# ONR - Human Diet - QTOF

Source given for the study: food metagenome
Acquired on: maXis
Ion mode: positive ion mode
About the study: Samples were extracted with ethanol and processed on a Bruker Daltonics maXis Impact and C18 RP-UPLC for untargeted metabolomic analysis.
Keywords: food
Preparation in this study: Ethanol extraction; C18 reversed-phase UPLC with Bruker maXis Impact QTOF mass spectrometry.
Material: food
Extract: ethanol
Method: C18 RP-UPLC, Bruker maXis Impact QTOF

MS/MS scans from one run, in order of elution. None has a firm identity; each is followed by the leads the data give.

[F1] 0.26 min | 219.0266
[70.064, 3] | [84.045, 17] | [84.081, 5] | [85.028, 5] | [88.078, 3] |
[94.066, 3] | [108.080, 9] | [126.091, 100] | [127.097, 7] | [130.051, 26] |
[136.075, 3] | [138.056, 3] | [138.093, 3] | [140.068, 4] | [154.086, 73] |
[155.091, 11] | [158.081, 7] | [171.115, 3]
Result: Ion formula probably C9H8NaO5+. Another ion of the same compound would help confirm this. Some main peaks are unassigned, so the spectrum may be mixed.

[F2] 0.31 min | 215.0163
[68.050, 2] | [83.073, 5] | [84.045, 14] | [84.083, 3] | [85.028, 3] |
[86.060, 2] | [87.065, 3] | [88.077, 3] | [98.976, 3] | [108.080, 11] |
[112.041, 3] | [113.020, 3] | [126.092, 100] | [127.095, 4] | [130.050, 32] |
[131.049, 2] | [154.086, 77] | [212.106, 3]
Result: Ion formula C6H8NaO7+; adduct and structure open. Another ion of the same compound would help confirm this. Some main peaks are unassigned, so the spectrum may be mixed.

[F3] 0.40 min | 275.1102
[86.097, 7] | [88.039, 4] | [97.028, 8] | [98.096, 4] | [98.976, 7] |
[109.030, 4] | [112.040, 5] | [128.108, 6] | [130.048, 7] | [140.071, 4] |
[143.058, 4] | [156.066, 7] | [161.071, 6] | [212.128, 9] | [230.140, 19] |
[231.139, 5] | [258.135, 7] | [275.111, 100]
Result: Small ions: 156.066 C7H10NO3+, 140.071 C7H10NO2+, 128.108 C7H14NO+, 97.028 C5H5O2+, 88.039 C3H6NO2+.

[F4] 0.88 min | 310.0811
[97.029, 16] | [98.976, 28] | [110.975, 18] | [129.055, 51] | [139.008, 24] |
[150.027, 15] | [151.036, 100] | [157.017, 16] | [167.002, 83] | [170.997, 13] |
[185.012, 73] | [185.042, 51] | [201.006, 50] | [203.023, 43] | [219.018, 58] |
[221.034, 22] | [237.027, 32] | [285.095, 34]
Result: Precursor loses C3H9NO2 to 219.018. Small ions: 129.055 C6H9O3+, 97.029 C5H5O2+.

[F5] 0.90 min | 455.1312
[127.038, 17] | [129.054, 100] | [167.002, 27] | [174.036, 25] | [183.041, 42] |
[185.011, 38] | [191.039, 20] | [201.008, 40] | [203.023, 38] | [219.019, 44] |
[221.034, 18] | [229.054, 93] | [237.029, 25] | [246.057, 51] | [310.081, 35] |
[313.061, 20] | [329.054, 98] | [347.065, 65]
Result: Unknown.

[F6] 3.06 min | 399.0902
[129.055, 4] [C6H9O3+] | [150.029, 7] | [151.037, 23] [C6H8NaO3+] | [179.031, 5] [C7H8NaO4+] | [185.043, 5] |
[227.053, 9] [C8H12NaO6+] | [271.042, 7] [C9H12NaO8+] | [285.093, 3] | [313.089, 45] [C12H18NaO8+ loss of C3H2O3] | [314.092, 5] |
[327.105, 6] [C13H20NaO8+ loss of C2O3] | [355.100, 100] [C14H20NaO9+ loss of CO2] | [356.102, 14] | [357.104, 2] | [371.095, 3] |
[399.090, 87] [precursor]
Result: Tentatively Furaneol 4-(6-malonylglucoside), CC1=C(OC2OC(COC(=O)CC(=O)O)C(O)C(O)C2O)C(=O)C(C)O1 or a related isomer (C15H20O11, [M+Na]+). Estimated probability 0.56.
Candidates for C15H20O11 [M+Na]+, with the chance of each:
  Furaneol 4-(6-malonylglucoside), CC1=C(OC2OC(COC(=O)CC(=O)O)C(O)C(O)C2O)C(=O)C(C)O1: 0.56
  CC1=C(OC2OC(COC(=O)CC(=O)O)C(O)C(O)C2O)OC(C)C1=O: 0.09
  other: 0.35

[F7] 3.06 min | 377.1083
[81.034, 6] [C5H5O+] | [85.029, 9] [C4H5O2+] | [87.008, 6] [C3H3O3+] | [97.028, 4] | [99.044, 4] |
[101.061, 8] [C5H9O2+] | [105.017, 3] | [109.029, 12] [C6H5O2+] | [111.044, 3] | [117.019, 2] |
[127.039, 19] [C6H7O3+] | [129.018, 4] | [129.055, 100] [C6H9O3+] | [130.059, 5] | [145.050, 3] |
[159.029, 14] [C6H7O5+] | [171.065, 4] | [231.050, 3]
Result: Tentatively Furaneol 4-(6-malonylglucoside), CC1=C(OC2OC(COC(=O)CC(=O)O)C(O)C(O)C2O)C(=O)C(C)O1 or a related isomer (C15H20O11, [M+H]+). Estimated probability 0.54.
Candidates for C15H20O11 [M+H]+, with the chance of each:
  Furaneol 4-(6-malonylglucoside), CC1=C(OC2OC(COC(=O)CC(=O)O)C(O)C(O)C2O)C(=O)C(C)O1: 0.54
  CC1=C(OC2OC(COC(=O)CC(=O)O)C(O)C(O)C2O)OC(C)C1=O: 0.05
  other: 0.41

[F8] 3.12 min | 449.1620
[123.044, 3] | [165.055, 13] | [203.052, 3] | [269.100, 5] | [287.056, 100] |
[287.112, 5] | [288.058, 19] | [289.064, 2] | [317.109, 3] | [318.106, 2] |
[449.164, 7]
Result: Ion formula probably C17H30NaO12+. This scan alone may not settle the call.

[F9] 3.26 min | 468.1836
[102.038, 17] | [128.053, 13] [C6H10NS+] | [131.065, 19] [C5H11N2S+] | [132.048, 12] [C5H10NOS+] | [137.024, 25] [C7H5O3+] |
[140.071, 35] [C7H10NO2+] | [144.047, 11] | [149.075, 100] [C5H13N2OS+] | [190.053, 14] [C7H12NO3S+] | [217.100, 14] [C9H17N2O2S+] |
[249.074, 11] [C17H13S+] | [261.127, 19] [C11H21N2O3S+] | [275.088, 19] | [321.095, 23] [C12H21N2O4S2+] | [338.121, 92] [C12H24N3O4S2+] |
[339.123, 17] | [450.172, 43] [C18H32N3O6S2+ loss of H2O] | [451.173, 11]
Result: Likely formula C18H33N3O7S2 ([M+H]+, ion C18H34N3O7S2+). Likely class: Carboxylic acids and derivatives. Estimated probability 0.75.

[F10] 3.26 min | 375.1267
[98.975, 4] | [129.056, 5] | [131.002, 3] | [143.002, 2] | [157.008, 2] |
[163.000, 2] | [199.020, 5] | [199.095, 32] [C8H16NaO4+] | [217.049, 2] [C12H9O4+] | [241.106, 8] [C10H18NaO5+] |
[283.108, 2] | [303.053, 10] | [329.120, 5] | [341.007, 2] | [373.187, 6] |
[375.126, 100] [precursor]
Result: Ion formula probably C14H24NaO10+. Estimated probability 0.83.

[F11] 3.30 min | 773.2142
[129.057, 3] | [271.060, 3] | [303.051, 100] [C15H11O7+] | [304.054, 16] | [305.055, 3] |
[465.105, 43] [C21H21O12+] | [466.108, 8] | [467.108, 2] | [627.153, 3]
Result: Tentatively CC1OC(OCC2OC(Oc3cc(O)c4c(=O)c(OC5OC(CO)C(O)C(O)C5O)c(-c5ccc(O)c(O)c5)oc4c3)C(O)C(O)C2O)C(O)C(O)C1O or a related isomer (C33H40O21, [M+H]+). Likely class: Flavonoids. Estimated probability 0.53.

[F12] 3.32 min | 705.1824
[253.071, 100] [C12H13O6+] | [254.075, 13] | [271.061, 14] [C15H11O5+] | [283.059, 9] | [285.037, 6] |
[313.072, 26] [C17H13O6+] | [381.118, 21] [C18H21O9+] | [382.122, 7] | [407.076, 41] [C22H15O8+] | [408.076, 8] |
[419.075, 8] | [421.088, 7] | [525.118, 12] [C30H21O9+] | [543.129, 58] [C30H23O10+] | [544.132, 27] |
[545.130, 7] [C26H25O13+] | [644.007, 11] | [705.177, 10] [precursor]
Result: Likely formula C36H32O15 ([M+H]+, ion C36H33O15+). Estimated probability 0.75.

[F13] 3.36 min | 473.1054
[163.041, 2] | [271.059, 12] | [293.042, 100] [C15H10NaO5+] | [294.046, 20] | [295.047, 3] |
[310.047, 2] | [311.053, 30] [C15H12NaO6+] | [312.055, 4] | [323.122, 2] | [341.126, 2] |
[455.095, 32] [C21H20NaO10+ loss of H2O] | [456.098, 12] | [457.100, 3] | [473.105, 29] [precursor]
Result: Likely formula C21H22O11 ([M+Na]+, ion C21H22NaO11+). Estimated probability 0.83.

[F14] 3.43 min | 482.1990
[83.050, 15] [C5H7O+] | [131.065, 13] [C5H11N2S+] | [132.047, 15] | [149.075, 100] [C5H13N2OS+] | [150.077, 12] |
[154.086, 20] [C8H12NO2+] | [184.095, 10] | [204.068, 14] [C14H8N2+•] | [231.113, 9] [C13H15N2O2+] | [261.127, 24] |
[289.105, 16] [C12H21N2O2S2+] | [317.159, 33] | [335.109, 15] [C13H23N2O4S2+] | [352.137, 87] [C13H26N3O4S2+] | [353.140, 18] |
[354.130, 10] [C16H24N3O2S2+] | [451.087, 15] | [464.189, 36] [C19H34N3O6S2+ loss of H2O]
Result: Likely formula C19H35N3O7S2 ([M+H]+, ion C19H36N3O7S2+). Estimated probability 0.83.

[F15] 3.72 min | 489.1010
[123.045, 10] [C7H7O2+] | [139.040, 10] [C7H7O3+] | [147.046, 3] | [151.039, 18] [C8H7O3+] | [163.040, 7] [C9H7O3+] |
[207.031, 3] | [251.056, 13] [C12H11O6+] | [252.057, 3] | [263.054, 7] [C11H12NaO6+] | [285.077, 16] [C16H13O5+] |
[286.080, 2] | [327.048, 100] [C15H12NaO7+] | [328.051, 19] | [329.048, 3] | [333.081, 14] |
[334.084, 4] | [335.097, 17] [C13H19O10+] | [487.216, 70]
Result: Likely formula C21H22O12 ([M+Na]+, ion C21H22NaO12+). Estimated probability 0.80.

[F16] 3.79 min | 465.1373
[229.069, 3] | [317.085, 100] [C11H18NaO9+] | [318.087, 14] | [319.089, 3] | [465.136, 34] [precursor]
Result: Likely formula C20H26O11 ([M+Na]+, ion C20H26NaO11+). Likely class: Cinnamic acids and derivatives. Estimated probability 0.99.
Candidates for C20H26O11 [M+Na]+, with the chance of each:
  O=C(C=Cc1ccccc1)OC1OC(COC2OCC(O)C(O)C2O)C(O)C(O)C1O: 0.07
  O=C(C=Cc1ccccc1)OC1OC(COC2OCC(O)(CO)C2O)C(O)C(O)C1O (in silico): 0.04
  other: 0.89

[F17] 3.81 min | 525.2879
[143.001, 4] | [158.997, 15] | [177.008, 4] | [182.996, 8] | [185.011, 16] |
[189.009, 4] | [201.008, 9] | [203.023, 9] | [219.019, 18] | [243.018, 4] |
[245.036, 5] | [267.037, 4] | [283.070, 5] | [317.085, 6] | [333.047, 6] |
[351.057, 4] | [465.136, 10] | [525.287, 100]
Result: Ion formula probably C22H46NaO12+. Another ion of the same compound would help confirm this.

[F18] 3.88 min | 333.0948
[85.028, 4] | [97.030, 3] | [98.975, 8] | [110.975, 4] | [128.984, 4] |
[131.048, 5] | [137.061, 7] [C8H9O2+] | [171.042, 22] [C9H8NaO2+] | [185.042, 100] [C6H10NaO5+] | [187.007, 4] |
[195.081, 4] | [201.007, 10] | [205.016, 3] | [219.018, 8] | [223.030, 5] |
[237.028, 4] | [241.037, 5] | [333.095, 43] [precursor]
Result: Likely formula C15H18O7 ([M+Na]+, ion C15H18NaO7+). This scan alone may not settle the call. Estimated probability 0.92.
Candidates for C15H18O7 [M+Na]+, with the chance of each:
  1-O-trans-cinnamoyl-beta-D-glucopyranose, O=C(C=Cc1ccccc1)OC1OC(CO)C(O)C(O)C1O: 0.18
  2-(2H-chromen-4-yloxy)-6-(hydroxymethyl)oxane-3,4,5-triol, OCC1OC(OC2=CCOc3ccccc32)C(O)C(O)C1O: 0.03
  other: 0.79

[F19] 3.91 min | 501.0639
[133.101, 18] [C10H13+] | [137.096, 12] [C9H13O+] | [191.143, 13] | [199.021, 7] [C6H8NaO6+] | [209.153, 11] |
[303.050, 100] [C15H11O7+] | [304.053, 21] | [324.024, 4] | [325.032, 90] [C15H10NaO7+] | [326.035, 18] |
[340.998, 15] | [342.002, 6] | [359.008, 15] | [377.018, 33] | [378.021, 5] |
[395.029, 24] | [396.031, 5] | [501.064, 16] [precursor]
Result: Ion formula C21H18NaO13+; adduct and structure open. This scan alone may not settle the call. Estimated probability 0.95.

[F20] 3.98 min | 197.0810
[68.998, 3] | [95.049, 8] [C6H7O+] | [105.070, 4] [C8H9+ loss of C2H4O4] | [109.029, 4] | [111.044, 7] [C6H7O2+ loss of C4H6O2] |
[123.044, 100] [C7H7O2+ loss of C3H6O2] | [124.048, 5] | [127.039, 16] [C6H7O3+ loss of C4H6O] | [133.065, 5] [C9H9O+ loss of CH2O2 + H2O] | [139.039, 93] [C7H7O3+ loss of C3H6O] |
[140.042, 6] | [150.031, 9] | [151.075, 15] [C9H11O2+ loss of CH2O2] | [153.018, 14] [C7H5O4+ loss of C3H8] | [155.034, 50] [C7H7O4+ loss of C3H6] |
[164.046, 3] | [179.070, 21] [C10H11O3+ loss of H2O] | [197.081, 7] [precursor]
Result: Tentatively 1-(2,4,6-trihydroxyphenyl)butan-1-one, CCCC(=O)c1c(O)cc(O)cc1O (C10H12O4, [M+H]+). Likely class: Organooxygen compounds. Estimated probability 0.53.
Candidates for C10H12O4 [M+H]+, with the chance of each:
  1-(2,4,6-trihydroxyphenyl)butan-1-one, CCCC(=O)c1c(O)cc(O)cc1O: 0.53
  2',4',5'-Trihydroxybutyrophenone, CCCC(=O)c1cc(O)c(O)cc1O: 0.17
  1-(2,3,5-trihydroxyphenyl)butan-1-one, CCCC(=O)c1cc(O)cc(O)c1O: 0.03
  1-(2,3,4-trihydroxyphenyl)butan-1-one, CCCC(=O)c1ccc(O)c(O)c1O: 0.03
  other: 0.24

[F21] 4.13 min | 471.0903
[97.027, 2] | [163.041, 3] | [185.042, 16] [C6H10NaO5+] | [186.047, 2] | [277.178, 2] |
[287.055, 18] [C15H11O6+] | [288.058, 4] | [308.030, 49] [C15H9NaO6+•] | [309.036, 48] [C15H10NaO6+] | [310.039, 9] |
[311.040, 2] | [325.001, 5] | [326.003, 2] | [327.046, 3] | [343.013, 5] |
[361.024, 8] | [379.036, 6] | [471.090, 100] [precursor]
Result: Likely Kaempferol-3-O-glucoside, O=c1c(OC2OC(CO)C(O)C(O)C2O)c(-c2ccc(O)cc2)oc2cc(O)cc(O)c12 or a close isomer (C21H20O11, [M+Na]+). Estimated probability 0.76.
Candidates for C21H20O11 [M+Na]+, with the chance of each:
  Kaempferol-3-O-glucoside, O=c1c(OC2OC(CO)C(O)C(O)C2O)c(-c2ccc(O)cc2)oc2cc(O)cc(O)c12: 0.39
  O=c1cc2oc(-c3ccc(O)c(O)c3)c(OC3OC(CO)C(O)C(O)C3O)cc-2c(O)c1: 0.09
  O=c1c(OCC2OC(O)C(O)C(O)C2O)c(-c2ccc(O)cc2)oc2cc(O)cc(O)c12: 0.05
  other: 0.47

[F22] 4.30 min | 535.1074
[97.030, 4] | [109.100, 4] | [127.038, 3] | [135.116, 6] [C10H15+] | [145.049, 6] [C6H9O4+] |
[149.133, 3] | [187.054, 3] | [203.179, 4] | [221.189, 5] | [225.114, 7] |
[287.055, 100] [C15H11O6+] | [288.058, 13] | [324.087, 4] | [375.213, 3] | [376.221, 3] |
[453.005, 3] | [532.254, 5] | [533.257, 9]
Result: Likely formula C24H22O14 ([M+H]+, ion C24H23O14+). This scan alone may not settle the call. Estimated probability 0.91.

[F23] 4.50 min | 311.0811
[92.050, 20] [C6H6N+] | [93.055, 2] | [108.045, 41] [C6H6NO+] | [127.050, 4] [C5H7N2O2+] | [141.053, 4] |
[154.061, 11] [C6H8N3O2+] | [155.068, 8] | [156.011, 39] [C6H6NO2S+] | [156.077, 100] [C6H10N3O2+] | [157.014, 2] |
[157.079, 6] | [173.059, 9] | [218.023, 9] [C6H8N3O4S+ loss of C6H7N] | [230.080, 5] | [245.103, 11] [C12H13N4O2+ loss of H2O2S] |
[311.081, 17] [precursor]
Result: [M+H]+ of C12H14N4O4S, probably Sulfadimethoxine, COc1cc(NS(=O)(=O)c2ccc(N)cc2)nc(OC)n1. Likely class: Benzene and substituted derivatives. Estimated probability 0.79.
Candidates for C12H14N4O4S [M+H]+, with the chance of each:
  Sulfadimethoxine, COc1cc(NS(=O)(=O)c2ccc(N)cc2)nc(OC)n1: 0.79
  sulphamoprine, COc1cc(OC)nc(NS(=O)(=O)c2ccc(N)cc2)n1: 0.09
  Sulfadoxine, COc1ncnc(NS(=O)(=O)c2ccc(N)cc2)c1OC: 0.05
  other: 0.07

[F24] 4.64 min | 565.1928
[85.028, 2] | [129.055, 2] | [131.050, 5] [C9H7O+] | [153.018, 28] [C7H5O4+] | [154.022, 2] |
[195.029, 3] | [257.081, 100] [C15H13O4+] | [258.085, 16] | [269.082, 2] | [271.061, 10] [C15H11O5+] |
[299.092, 3] | [323.090, 3]
Result: Tentatively CC1OC(OCC2OC(Oc3cc(O)c4c(c3)OC(c3ccccc3)CC4=O)C(O)C(O)C2O)C(O)C(O)C1O or a related isomer (C27H32O13, [M+H]+). Likely class: Flavonoids. Estimated probability 0.52.
Candidates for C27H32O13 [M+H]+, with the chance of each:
  CC1OC(OCC2OC(Oc3cc(O)c4c(c3)OC(c3ccccc3)CC4=O)C(O)C(O)C2O)C(O)C(O)C1O: 0.24
  Pinocembrin 7-rhamnosylglucoside, CC1OC(OC2C(Oc3cc(O)c4c(c3)OC(c3ccccc3)CC4=O)OC(CO)C(O)C2O)C(O)C(O)C1O: 0.17
  CC1OC(OC2C(O)C(CO)OC(Oc3cc(O)c4c(c3)OC(c3ccccc3)CC4=O)C2O)C(O)C(O)C1O: 0.04
  other: 0.55

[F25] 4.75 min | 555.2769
[131.050, 3] | [184.073, 5] | [333.080, 86] [C11H18NaO10+] | [334.081, 15] | [335.095, 96] [C11H20NaO10+] |
[336.098, 13] | [337.098, 4] | [407.155, 2] | [443.118, 4] | [552.308, 5] |
[555.278, 100] [precursor]
Result: Likely formula C26H44O11 ([M+Na]+, ion C26H44NaO11+). Estimated probability 0.84.
